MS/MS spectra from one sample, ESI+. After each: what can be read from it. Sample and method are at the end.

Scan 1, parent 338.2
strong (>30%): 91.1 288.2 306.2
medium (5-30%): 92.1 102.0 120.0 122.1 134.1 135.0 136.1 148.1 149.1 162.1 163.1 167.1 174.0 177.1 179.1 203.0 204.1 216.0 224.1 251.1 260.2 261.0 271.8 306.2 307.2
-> Ion C19H32NO4+, likely [M+H]+ of C19H31NO4; structure open. This scan alone may not settle the call. Estimated probability 0.80. RT = 2.8 min

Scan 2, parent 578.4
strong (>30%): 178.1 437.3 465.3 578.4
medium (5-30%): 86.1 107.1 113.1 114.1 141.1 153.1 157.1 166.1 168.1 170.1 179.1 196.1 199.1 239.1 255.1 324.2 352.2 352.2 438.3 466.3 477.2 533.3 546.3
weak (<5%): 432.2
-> Assigned ions: 178.1 C10H12NO2+, 157.1 C7H13N2O2+. Likely destruxin A, C=CCC1OC(=O)CCNC(=O)C(C)N(C)C(=O)C(C(C)C)N(C)C(=O)C(C(C)CC)NC(=O)C2CCCN2C1=O or a close isomer (C29H47N5O7, [M+H]+). Estimated probability 0.77. RT = 3.2 min.
Chance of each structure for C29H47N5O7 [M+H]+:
destruxin A, C=CCC1OC(=O)CCNC(=O)C(C)N(C)C(=O)C(C(C)C)N(C)C(=O)C(C(C)CC)NC(=O)C2CCCN2C1=O, p=77%
none of these, p=23%

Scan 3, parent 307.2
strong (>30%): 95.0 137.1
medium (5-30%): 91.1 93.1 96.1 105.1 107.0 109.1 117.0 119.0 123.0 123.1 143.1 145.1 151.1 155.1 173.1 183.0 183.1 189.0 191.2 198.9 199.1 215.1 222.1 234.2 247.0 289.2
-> Ion formula probably C18H27O4+. Estimated probability 0.86. RT = 3.3 min

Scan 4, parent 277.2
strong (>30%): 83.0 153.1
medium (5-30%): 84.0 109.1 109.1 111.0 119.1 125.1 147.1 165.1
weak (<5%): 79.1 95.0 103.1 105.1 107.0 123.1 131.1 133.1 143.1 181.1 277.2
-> Likely CCC(C)C=C(C)C=CC(=O)C1CCC(O)C(C)(O)C1=O (C17H26O4, [M+H-H2O]+). Estimated probability 0.74. RT = 3.4 min.
Chance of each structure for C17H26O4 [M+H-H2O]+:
CCC(C)C=C(C)C=CC(=O)C1CCC(O)C(C)(O)C1=O, p=74%
none of these, p=26%

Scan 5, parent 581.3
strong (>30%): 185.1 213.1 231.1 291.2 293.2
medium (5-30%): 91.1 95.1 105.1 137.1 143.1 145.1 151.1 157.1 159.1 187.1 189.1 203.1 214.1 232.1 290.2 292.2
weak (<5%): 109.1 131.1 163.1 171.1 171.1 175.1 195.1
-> Fragment formulas: 293.2 C17H25O4+, 291.2 C17H23O4+, 231.1 C15H19O2+, 213.1 C15H17O+, 185.1 C14H17+, 157.1 C12H13+. Ion formula probably C34H45O8+. Estimated probability 0.59. RT = 3.5 min

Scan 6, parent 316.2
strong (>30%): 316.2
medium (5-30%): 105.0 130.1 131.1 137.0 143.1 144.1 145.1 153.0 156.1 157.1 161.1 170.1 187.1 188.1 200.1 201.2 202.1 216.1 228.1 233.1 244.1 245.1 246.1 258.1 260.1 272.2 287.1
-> Assigned ions: 202.1 C11H8NO3+, 200.1 C12H10NO2+, 145.1 C7H13O3+, 131.1 C6H11O3+. Ion formula probably C18H22NO4+. Estimated probability 0.58. RT = 3.7 min.
Chance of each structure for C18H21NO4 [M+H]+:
CC1(C)OC(=O)C2(Cc3ccccc3N3CCCCC32)C(=O)O1, p=38%
none of these, p=62%

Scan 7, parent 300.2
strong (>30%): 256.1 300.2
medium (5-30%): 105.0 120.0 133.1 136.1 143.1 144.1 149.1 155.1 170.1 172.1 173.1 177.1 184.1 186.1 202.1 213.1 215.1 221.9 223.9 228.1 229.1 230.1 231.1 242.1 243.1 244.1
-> Fragment formulas: 256.1 C15H14NO3+, 244.1 C14H14NO3+, 230.1 C13H12NO3+, 186.1 C11H8NO2+, 149.1 C11H17+, 144.1 C10H10N+. Ion formula probably C18H22NO3+. Estimated probability 0.57. RT = 3.8 min

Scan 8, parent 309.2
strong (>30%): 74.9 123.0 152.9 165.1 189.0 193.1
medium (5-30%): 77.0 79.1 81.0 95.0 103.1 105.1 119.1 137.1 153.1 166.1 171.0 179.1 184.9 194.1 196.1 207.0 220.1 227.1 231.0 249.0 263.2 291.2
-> Peaks explained: 291.2 C18H27O3+, 193.1 C12H17O2+, 165.1 C10H13O2+, 123.0 C7H7O2+, 95.0 C6H7O+, 79.1 C6H7+. Ion formula probably C18H29O4+. Estimated probability 0.57. RT = 3.8 min

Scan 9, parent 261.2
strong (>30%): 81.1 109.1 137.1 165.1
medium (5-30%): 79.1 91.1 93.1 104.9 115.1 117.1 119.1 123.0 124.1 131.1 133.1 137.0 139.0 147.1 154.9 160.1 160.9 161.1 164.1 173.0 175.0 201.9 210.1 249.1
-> Main product ions: 165.1 C11H17O+, 147.1 C11H15+, 137.1 C8H9O2+, 109.1 C7H9O+, 81.1 C6H9+, 79.1 C6H7+. Ion formula probably C17H25O2+. Estimated probability 0.59. RT = 3.9 min

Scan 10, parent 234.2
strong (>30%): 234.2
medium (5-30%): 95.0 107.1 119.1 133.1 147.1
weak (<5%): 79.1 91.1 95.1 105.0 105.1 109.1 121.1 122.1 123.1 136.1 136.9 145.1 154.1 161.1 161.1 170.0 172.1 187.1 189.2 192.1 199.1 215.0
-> Fragments: 133.1 C10H13+, 107.1 C8H11+, 95.0 C6H7O+. Ion formula probably C15H24NO+. Estimated probability 0.83. RT = 4.0 min

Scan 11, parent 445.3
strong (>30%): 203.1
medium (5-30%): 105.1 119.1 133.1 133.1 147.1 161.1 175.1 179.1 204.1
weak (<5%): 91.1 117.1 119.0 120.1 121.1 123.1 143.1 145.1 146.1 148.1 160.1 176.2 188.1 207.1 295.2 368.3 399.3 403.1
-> Peaks explained: 203.1 C14H19O+, 175.1 C13H19+, 133.1 C10H13+, 119.1 C9H11+. Ion formula probably C27H41O5+. Estimated probability 0.59. RT = 4.4 min

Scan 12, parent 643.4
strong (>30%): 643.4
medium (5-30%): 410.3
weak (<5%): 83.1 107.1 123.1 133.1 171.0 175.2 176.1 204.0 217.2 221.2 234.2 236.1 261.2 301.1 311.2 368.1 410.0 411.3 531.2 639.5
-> Fragments: 410.3 C26H36NO3+, 217.2 C15H21O+. Ion formula probably C41H59N2O4+. Estimated probability 0.58. RT = 4.8 min.
Chance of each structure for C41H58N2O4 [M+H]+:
CC(C)(C)c1cc(C=NC2CCCCC2N=Cc2cc(OC(=O)C3CCC=CCCC3)cc(C(C)(C)C)c2O)c(O)c(C(C)(C)C)c1, p=38%
none of these, p=62%

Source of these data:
Acquired on: Maxis II HD Bruker q-TOF
Run details: run type: standard
Dataset: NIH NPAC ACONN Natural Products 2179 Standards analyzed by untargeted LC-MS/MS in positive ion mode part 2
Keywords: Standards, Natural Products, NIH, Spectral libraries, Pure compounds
